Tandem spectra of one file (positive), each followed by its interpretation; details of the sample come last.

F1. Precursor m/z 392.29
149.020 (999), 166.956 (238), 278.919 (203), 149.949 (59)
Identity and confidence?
Likely siloxane background ion. A better scan would help confirm this. Confidence 0.93. Elutes at 2.5 min.

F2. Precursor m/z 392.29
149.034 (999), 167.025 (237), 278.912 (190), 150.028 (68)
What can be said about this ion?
Likely siloxane background ion. A better scan would help confirm this. Confidence 0.93. Elutes at 4.5 min.

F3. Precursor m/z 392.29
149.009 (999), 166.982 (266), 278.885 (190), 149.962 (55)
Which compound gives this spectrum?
Likely siloxane background ion. A better scan would help confirm this. Confidence 0.93. Elutes at 2.5 min.

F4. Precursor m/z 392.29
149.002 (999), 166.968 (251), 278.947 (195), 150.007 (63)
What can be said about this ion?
Likely siloxane background ion. A better scan would help confirm this. Confidence 0.93. Elutes at 2.4 min.

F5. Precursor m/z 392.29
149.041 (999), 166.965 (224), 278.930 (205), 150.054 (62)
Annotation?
Likely siloxane background ion. Confidence 0.95. Elutes at 5.2 min.

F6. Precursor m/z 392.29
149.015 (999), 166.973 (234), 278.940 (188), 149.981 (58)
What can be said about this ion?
Likely siloxane background ion. A better scan would help confirm this. Confidence 0.93. Elutes at 2.2 min.

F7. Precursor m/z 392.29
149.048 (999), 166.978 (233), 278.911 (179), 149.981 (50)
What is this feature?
Likely siloxane background ion. A better scan would help confirm this. Confidence 0.93. Elutes at 2.3 min.

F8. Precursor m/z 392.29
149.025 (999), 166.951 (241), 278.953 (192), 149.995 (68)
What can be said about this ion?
Likely siloxane background ion. A better scan would help confirm this. Confidence 0.93. Elutes at 4.7 min.

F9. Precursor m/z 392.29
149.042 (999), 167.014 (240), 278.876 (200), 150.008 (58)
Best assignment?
Likely siloxane background ion. Confidence 0.95. Elutes at 2.6 min.

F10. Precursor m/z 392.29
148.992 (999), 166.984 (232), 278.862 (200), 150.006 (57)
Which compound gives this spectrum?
Likely siloxane background ion. A better scan would help confirm this. Confidence 0.93. Elutes at 2.3 min.

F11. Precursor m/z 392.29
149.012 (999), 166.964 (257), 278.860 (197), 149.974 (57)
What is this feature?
Likely siloxane background ion. A better scan would help confirm this. Confidence 0.93. Elutes at 2.4 min.

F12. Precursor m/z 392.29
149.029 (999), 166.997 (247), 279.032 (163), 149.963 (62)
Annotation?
Likely siloxane background ion. A better scan would help confirm this. Confidence 0.93. Elutes at 2.3 min.

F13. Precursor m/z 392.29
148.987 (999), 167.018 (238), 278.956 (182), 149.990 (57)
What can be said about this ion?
Likely siloxane background ion. A better scan would help confirm this. Confidence 0.93. Elutes at 2.7 min.

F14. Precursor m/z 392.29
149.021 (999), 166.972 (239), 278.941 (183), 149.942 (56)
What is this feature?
Likely siloxane background ion. A better scan would help confirm this. Confidence 0.93. Elutes at 2.4 min.

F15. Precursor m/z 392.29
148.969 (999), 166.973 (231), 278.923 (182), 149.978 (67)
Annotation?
Likely siloxane background ion. A better scan would help confirm this. Confidence 0.93. Elutes at 2.2 min.

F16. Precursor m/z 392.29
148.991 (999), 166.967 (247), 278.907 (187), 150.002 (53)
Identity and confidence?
Likely siloxane background ion. A better scan would help confirm this. Confidence 0.93. Elutes at 2.5 min.

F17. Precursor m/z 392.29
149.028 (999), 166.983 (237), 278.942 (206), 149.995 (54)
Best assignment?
Likely siloxane background ion. A better scan would help confirm this. Confidence 0.93. Elutes at 2.4 min.

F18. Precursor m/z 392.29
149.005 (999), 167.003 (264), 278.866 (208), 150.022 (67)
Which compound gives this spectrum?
Likely siloxane background ion. A better scan would help confirm this. Confidence 0.93. Elutes at 5.0 min.

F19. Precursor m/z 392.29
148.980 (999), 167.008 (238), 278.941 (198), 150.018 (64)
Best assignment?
Likely siloxane background ion. A better scan would help confirm this. Confidence 0.93. Elutes at 4.4 min.

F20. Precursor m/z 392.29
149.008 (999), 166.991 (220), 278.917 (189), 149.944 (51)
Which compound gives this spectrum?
Likely siloxane background ion. A better scan would help confirm this. Confidence 0.93. Elutes at 2.3 min.

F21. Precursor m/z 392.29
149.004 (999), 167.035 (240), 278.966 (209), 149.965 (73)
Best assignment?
Likely siloxane background ion. A better scan would help confirm this. Confidence 0.93. Elutes at 2.7 min.

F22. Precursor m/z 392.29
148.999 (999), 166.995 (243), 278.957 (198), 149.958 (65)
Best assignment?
Likely siloxane background ion. A better scan would help confirm this. Confidence 0.93. Elutes at 2.4 min.

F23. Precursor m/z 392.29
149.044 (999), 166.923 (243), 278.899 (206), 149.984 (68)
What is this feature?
Likely siloxane background ion. Confidence 0.95. Elutes at 2.7 min.

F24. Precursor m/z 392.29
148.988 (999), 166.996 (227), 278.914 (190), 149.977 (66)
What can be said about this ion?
Likely siloxane background ion. A better scan would help confirm this. Confidence 0.93. Elutes at 2.5 min.

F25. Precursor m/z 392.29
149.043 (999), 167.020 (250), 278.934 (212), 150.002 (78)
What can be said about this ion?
Likely siloxane background ion. A better scan would help confirm this. Confidence 0.93. Elutes at 4.9 min.

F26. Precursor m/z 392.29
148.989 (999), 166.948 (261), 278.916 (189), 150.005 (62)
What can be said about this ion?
Likely siloxane background ion. A better scan would help confirm this. Confidence 0.93. Elutes at 2.2 min.

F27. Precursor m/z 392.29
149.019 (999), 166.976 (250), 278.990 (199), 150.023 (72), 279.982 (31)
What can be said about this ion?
Likely siloxane background ion. A better scan would help confirm this. Confidence 0.93. Elutes at 4.8 min.

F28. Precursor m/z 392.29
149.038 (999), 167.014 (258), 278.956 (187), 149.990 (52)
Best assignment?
Likely siloxane background ion. A better scan would help confirm this. Confidence 0.93. Elutes at 2.2 min.

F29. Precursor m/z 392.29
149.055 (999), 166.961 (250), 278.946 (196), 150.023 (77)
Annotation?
Likely siloxane background ion. A better scan would help confirm this. Confidence 0.93. Elutes at 4.8 min.

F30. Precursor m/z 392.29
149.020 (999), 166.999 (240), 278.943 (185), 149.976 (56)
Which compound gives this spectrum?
Likely siloxane background ion. A better scan would help confirm this. Confidence 0.93. Elutes at 2.3 min.

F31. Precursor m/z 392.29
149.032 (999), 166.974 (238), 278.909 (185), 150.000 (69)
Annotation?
Likely siloxane background ion. A better scan would help confirm this. Confidence 0.93. Elutes at 5.3 min.

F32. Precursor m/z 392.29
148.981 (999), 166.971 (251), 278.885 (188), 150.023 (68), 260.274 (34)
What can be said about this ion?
Likely siloxane background ion. A better scan would help confirm this. Confidence 0.93. Elutes at 2.5 min.

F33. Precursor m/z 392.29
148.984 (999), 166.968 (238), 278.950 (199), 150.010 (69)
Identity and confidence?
Likely siloxane background ion. A better scan would help confirm this. Confidence 0.93. Elutes at 4.8 min.

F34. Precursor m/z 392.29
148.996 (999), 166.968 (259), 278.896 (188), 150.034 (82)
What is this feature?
Likely siloxane background ion. A better scan would help confirm this. Confidence 0.93. Elutes at 5.3 min.

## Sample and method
Sample origin: Thalassiosira pseudonana
MS platform: Thermo Scientific LTQ FT Ultra
Sample metadata: method: reverse phase LC, LTQ FT Ultra, ESI positive; extract: 90:10 water:acetonitrile
Data set: MetaboLights MTBLS144 - GNPS Dissolved organic matter produced by Thalassiosira pseudonana
Keywords: Thalassiosira pseudonana
